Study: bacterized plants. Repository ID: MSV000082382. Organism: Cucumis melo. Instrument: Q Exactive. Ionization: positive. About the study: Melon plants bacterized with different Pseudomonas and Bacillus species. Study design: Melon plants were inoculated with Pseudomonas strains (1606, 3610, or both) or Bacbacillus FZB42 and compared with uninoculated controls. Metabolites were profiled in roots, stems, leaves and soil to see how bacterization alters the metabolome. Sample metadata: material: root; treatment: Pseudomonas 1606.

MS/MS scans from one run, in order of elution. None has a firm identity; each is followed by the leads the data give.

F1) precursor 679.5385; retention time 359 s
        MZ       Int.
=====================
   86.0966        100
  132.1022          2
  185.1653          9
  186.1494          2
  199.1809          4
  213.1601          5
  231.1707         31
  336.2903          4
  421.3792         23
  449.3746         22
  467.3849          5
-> Best ion formula, uncertain: C38H71N4O6+. Confidence 0.80.

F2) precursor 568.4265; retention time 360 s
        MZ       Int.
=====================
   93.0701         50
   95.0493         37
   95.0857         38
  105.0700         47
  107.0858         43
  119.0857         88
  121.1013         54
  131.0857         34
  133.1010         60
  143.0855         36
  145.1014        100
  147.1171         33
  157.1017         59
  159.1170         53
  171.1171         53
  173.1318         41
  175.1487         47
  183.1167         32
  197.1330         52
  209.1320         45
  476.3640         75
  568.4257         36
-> Small ions: 157.1017 C12H13+, 145.1014 C11H13+, 133.1010 C10H13+, 121.1013 C9H13+, 119.0857 C9H11+. Candidate ion formulas, none certain: C38H54N3O+ 0.09. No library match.

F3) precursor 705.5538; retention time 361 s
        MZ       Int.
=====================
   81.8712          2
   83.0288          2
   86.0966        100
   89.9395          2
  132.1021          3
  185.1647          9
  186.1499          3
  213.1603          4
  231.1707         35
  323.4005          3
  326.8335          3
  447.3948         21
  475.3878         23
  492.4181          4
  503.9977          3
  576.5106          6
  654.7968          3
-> Best ion formula, uncertain: C40H73N4O6+. Another ion of the same compound would help confirm this. Confidence 0.53.

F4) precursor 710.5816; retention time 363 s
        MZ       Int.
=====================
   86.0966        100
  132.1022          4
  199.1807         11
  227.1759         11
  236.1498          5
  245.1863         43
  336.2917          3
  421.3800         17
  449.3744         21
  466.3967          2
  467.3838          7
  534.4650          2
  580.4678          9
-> Main product ions: 449.3744 C27H49N2O3+, 421.3800 C26H49N2O2+, 245.1863 C12H25N2O3+, 227.1759 C12H23N2O2+, 199.1807 C11H23N2O+, 86.0966 C5H12N+. Best ion formula, uncertain: C39H76N5O6+. Confidence 0.62.
Chance of each structure for C39H72N4O6 [M+NH4]+: 0.10 CCCCCCCCCCCCC1CC(=O)NC(CC(C)C)C(=O)NC(CC(C)C)C(=O)NC(CC(C)C)C(=O)NC(CC(C)C)C(=O)O1 (in silico) | 0.90 other

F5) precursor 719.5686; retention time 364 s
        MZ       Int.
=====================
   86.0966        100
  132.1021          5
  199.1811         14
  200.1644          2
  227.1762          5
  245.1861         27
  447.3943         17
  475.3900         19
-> Small ions: 86.0966 C5H12N+. Often a marker: 86.0966 (leucine or isoleucine immonium); isomers are possible. Candidate ion formulas, none certain: C39H80N2O7P+ 0.14. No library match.

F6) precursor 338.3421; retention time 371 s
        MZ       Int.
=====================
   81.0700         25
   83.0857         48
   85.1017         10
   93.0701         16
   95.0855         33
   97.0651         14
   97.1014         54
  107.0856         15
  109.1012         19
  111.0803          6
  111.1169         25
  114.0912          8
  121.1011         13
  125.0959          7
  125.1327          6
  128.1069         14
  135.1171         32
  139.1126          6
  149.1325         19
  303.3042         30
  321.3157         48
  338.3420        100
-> Neutral losses: NH3 to 321.3157, H2O + NH3 to 303.3042. Peaks explained: 321.3157 C22H41O+, 303.3042 C22H39+, 135.1171 C10H15+, 97.1014 C7H13+, 95.0855 C7H11+, 83.0857 C6H11+. C22H44NO+; most likely C22H43NO as [M+H]+. No structure assigned. Class: Fatty Acyls. Confidence 0.97.

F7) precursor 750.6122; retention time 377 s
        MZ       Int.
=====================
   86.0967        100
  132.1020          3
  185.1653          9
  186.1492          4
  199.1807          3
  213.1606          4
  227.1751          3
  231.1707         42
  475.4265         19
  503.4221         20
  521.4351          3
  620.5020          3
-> Best ion formula, uncertain: C42H80N5O6+. Another ion of the same compound would help confirm this. Confidence 0.70.

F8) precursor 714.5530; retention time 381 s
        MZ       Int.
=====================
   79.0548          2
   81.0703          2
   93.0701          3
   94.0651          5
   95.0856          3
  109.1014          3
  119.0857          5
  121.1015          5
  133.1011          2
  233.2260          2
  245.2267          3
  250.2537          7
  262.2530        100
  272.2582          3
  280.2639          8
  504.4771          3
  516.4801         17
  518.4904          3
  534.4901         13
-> Neutral losses: C6H12O6 to 534.4901. Main product ions: 534.4901 C34H64NO3+, 516.4801 C34H62NO2+, 280.2639 C18H34NO+, 262.2530 C18H32N+. Tentatively the lipid HexCer 34:2;O3 (C40H75NO9, [M+H]+). Confidence 0.62.

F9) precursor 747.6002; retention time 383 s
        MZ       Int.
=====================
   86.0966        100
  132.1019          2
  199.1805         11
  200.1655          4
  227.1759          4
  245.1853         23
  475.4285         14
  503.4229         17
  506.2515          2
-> Small ions: 86.0966 C5H12N+. Often a marker: 86.0966 (leucine or isoleucine immonium); isomers are possible. Candidate ion formulas, none certain: C41H84N2O7P+ 0.35. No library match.

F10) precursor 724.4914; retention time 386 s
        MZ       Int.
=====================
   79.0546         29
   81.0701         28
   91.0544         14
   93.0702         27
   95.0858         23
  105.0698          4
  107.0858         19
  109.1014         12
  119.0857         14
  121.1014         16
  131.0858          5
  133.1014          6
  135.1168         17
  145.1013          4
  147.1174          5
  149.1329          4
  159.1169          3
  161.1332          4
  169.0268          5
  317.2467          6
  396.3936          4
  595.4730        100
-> Peaks explained: 81.0701 C6H9+, 79.0546 C6H7+. Best ion formula, uncertain: C40H71NO8P+. Confidence 0.86.

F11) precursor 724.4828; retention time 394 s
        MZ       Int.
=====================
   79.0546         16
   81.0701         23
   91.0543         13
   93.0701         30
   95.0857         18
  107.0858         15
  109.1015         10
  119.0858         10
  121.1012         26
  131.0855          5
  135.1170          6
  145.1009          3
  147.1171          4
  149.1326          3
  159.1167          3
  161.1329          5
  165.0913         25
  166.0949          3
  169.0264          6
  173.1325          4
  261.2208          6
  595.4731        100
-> Small ions: 121.1012 C9H13+, 95.0857 C7H11+, 93.0701 C7H9+, 81.0701 C6H9+, 79.0546 C6H7+. Candidate ion formulas, none certain: C43H66NO8+ 0.10. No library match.

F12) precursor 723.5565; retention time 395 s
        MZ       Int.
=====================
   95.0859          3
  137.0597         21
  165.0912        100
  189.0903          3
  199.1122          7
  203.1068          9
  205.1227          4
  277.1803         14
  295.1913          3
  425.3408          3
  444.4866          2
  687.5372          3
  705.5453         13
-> Neutral losses: H2O to 705.5453. Candidate ion formulas, none certain: C46H75O6+ 0.89. The first would be C46H74O6 as [M+H]+. Assuming C46H75O6+: assigned ions: 705.5453 C46H73O5+, 277.1803 C17H25O3+, 203.1068 C13H15O2+, 199.1122 C14H15O+, 165.0912 C10H13O2+, 137.0597 C8H9O2+. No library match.

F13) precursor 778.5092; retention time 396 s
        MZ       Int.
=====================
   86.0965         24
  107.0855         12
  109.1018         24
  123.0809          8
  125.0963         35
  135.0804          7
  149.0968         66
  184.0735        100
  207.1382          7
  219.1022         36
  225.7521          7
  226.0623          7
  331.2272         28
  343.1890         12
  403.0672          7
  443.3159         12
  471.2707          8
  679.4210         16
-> Small ions: 149.0968 C10H13O+, 123.0809 C8H11O+, 109.1018 C8H13+, 107.0855 C8H11+, 86.0965 C5H12N+. No formula scored well. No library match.

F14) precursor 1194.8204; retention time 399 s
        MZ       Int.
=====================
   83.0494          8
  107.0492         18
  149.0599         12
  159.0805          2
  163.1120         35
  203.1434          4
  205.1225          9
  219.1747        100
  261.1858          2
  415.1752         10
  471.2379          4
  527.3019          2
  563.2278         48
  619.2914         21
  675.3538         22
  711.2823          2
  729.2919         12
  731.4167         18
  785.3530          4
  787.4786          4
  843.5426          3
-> Fragment formulas: 675.3538 C40H51O9+, 219.1747 C15H23O+, 163.1120 C11H15O+. [M+NH4]+ of C73H108O12, probably Antioxidant 1010, CC(C)(C)c1cc(CCC(=O)OCC(COC(=O)CCc2cc(C(C)(C)C)c(O)c(C(C)(C)C)c2)(COC(=O)CCc2cc(C(C)(C)C)c(O)c(C(C)(C)C)c2)COC(=O)CCc2cc(C(C)(C)C)c(O)c(C(C)(C)C)c2)cc(C(C)(C)C)c1O. Confidence 0.85.
Chance of each structure for C73H108O12 [M+NH4]+: 0.85 Antioxidant 1010, CC(C)(C)c1cc(CCC(=O)OCC(COC(=O)CCc2cc(C(C)(C)C)c(O)c(C(C)(C)C)c2)(COC(=O)CCc2cc(C(C)(C)C)c(O)c(C(C)(C)C)c2)COC(=O)CCc2cc(C(C)(C)C)c(O)c(C(C)(C)C)c2)cc(C(C)(C)C)c1O | 0.15 other

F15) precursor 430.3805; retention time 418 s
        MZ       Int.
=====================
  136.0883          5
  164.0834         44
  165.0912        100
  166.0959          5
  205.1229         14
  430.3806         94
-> No formula scored well. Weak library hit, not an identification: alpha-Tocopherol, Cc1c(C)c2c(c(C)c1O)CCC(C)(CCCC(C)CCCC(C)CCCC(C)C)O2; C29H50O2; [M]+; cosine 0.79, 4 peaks.

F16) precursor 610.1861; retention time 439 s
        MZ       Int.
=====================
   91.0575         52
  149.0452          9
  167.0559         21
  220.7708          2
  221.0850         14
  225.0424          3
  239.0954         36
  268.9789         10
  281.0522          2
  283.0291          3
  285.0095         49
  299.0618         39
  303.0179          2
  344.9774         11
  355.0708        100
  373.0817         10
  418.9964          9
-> Likely siloxane background ion. Confidence 0.95.

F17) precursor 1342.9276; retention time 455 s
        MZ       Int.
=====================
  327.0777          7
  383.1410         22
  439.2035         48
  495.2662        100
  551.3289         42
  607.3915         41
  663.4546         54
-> [2M+NH4]+ of C42H63O4P; best candidate, uncertain: Tris(2,4-di-tert-butylphenyl)phosphate, CC(C)(C)c1ccc(OP(=O)(Oc2ccc(C(C)(C)C)cc2C(C)(C)C)Oc2ccc(C(C)(C)C)cc2C(C)(C)C)c(C(C)(C)C)c1. Another ion of the same compound would help confirm this. Confidence 0.63.

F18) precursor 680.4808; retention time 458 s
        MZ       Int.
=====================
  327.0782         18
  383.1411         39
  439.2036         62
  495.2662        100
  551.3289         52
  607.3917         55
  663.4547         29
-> Neutral losses: NH3 to 663.4547. Fragment formulas: 607.3917 C38H56O4P+, 551.3289 C34H48O4P+, 495.2662 C30H40O4P+, 439.2036 C26H32O4P+. [M+NH4]+ of C42H63O4P, probably Tris(2,4-di-tert-butylphenyl)phosphate, CC(C)(C)c1ccc(OP(=O)(Oc2ccc(C(C)(C)C)cc2C(C)(C)C)Oc2ccc(C(C)(C)C)cc2C(C)(C)C)c(C(C)(C)C)c1. Confidence 0.84.
Chance of each structure for C42H63O4P [M+NH4]+: 0.84 Tris(2,4-di-tert-butylphenyl)phosphate, CC(C)(C)c1ccc(OP(=O)(Oc2ccc(C(C)(C)C)cc2C(C)(C)C)Oc2ccc(C(C)(C)C)cc2C(C)(C)C)c(C(C)(C)C)c1 | 0.16 other

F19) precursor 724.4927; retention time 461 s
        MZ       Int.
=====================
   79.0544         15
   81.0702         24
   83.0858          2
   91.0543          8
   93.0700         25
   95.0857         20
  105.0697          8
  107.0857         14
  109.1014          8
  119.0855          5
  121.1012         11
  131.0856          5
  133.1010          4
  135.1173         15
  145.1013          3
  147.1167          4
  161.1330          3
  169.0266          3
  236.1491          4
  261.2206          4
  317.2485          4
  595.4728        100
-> Peaks explained: 135.1173 C10H15+, 95.0857 C7H11+, 93.0700 C7H9+, 81.0702 C6H9+. Likely CCC=CCC=CCC=CCCCCCCCC(=O)OCC(COP(=O)(O)OC)OC(=O)CCCCCCCC=CCC=CCC=CCC or a close isomer (C40H67O8P, [M+NH4]+). Confidence 0.80.
Chance of each structure for C40H67O8P [M+NH4]+: 0.80 CCC=CCC=CCC=CCCCCCCCC(=O)OCC(COP(=O)(O)OC)OC(=O)CCCCCCCC=CCC=CCC=CCC | 0.20 other

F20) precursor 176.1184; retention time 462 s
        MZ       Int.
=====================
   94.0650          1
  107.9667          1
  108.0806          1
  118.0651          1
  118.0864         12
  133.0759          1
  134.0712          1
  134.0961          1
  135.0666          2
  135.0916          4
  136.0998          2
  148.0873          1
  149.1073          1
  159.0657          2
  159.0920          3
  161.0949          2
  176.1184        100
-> Neutral losses: NH3 to 159.0920. The ion is C10H14N3+.

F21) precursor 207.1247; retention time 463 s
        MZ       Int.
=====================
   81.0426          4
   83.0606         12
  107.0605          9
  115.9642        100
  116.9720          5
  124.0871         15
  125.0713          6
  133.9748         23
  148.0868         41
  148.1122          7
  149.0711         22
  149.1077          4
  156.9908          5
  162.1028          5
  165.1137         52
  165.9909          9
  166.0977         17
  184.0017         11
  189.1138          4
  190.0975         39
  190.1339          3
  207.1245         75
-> Neutral losses: NH3 to 190.0975, C2H2O to 165.1137. Assigned ions: 165.1137 C8H13N4+, 148.0868 C8H10N3+. The ion is C10H15N4O+. Confidence 1.00.

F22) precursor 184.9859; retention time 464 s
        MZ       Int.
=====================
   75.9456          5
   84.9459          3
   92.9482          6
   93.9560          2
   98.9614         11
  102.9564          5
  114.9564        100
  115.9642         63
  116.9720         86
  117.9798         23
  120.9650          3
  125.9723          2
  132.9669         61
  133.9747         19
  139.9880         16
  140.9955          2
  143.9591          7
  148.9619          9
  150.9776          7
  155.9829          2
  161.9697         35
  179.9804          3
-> Likely inorganic or metal-containing ion. Confidence 0.80.
